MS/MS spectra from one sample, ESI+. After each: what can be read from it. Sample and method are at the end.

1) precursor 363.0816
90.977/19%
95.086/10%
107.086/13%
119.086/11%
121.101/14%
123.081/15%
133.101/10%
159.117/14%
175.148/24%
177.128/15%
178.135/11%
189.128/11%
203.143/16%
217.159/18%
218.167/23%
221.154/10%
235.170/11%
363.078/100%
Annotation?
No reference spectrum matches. Formula: undetermined. Small ions: 159.117 C12H15+, 119.086 C9H11+, 107.086 C8H11+, 95.086 C7H11+. Eluted at 12.5 min.

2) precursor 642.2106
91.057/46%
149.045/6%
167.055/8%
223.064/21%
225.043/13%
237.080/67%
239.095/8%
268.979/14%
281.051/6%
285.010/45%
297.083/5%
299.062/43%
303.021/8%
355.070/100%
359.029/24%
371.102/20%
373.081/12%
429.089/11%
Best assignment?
Likely siloxane background ion. Confidence 0.95. Eluted at 12.5 min.

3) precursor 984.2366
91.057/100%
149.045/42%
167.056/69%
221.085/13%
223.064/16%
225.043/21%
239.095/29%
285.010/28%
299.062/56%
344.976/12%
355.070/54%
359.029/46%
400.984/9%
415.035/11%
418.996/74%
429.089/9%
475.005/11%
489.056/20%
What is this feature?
Likely siloxane background ion. Confidence 0.95. Eluted at 12.5 min.

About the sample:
Source given for the study: environmental samples
Acquired on: Q Exactive
Study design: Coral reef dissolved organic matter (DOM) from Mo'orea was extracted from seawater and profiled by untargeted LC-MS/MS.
Setting: coral reef, Mo'orea
Method: Q Exactive LC-MS/MS, PPL extract
Material: seawater DOM (PPL extract)
Study: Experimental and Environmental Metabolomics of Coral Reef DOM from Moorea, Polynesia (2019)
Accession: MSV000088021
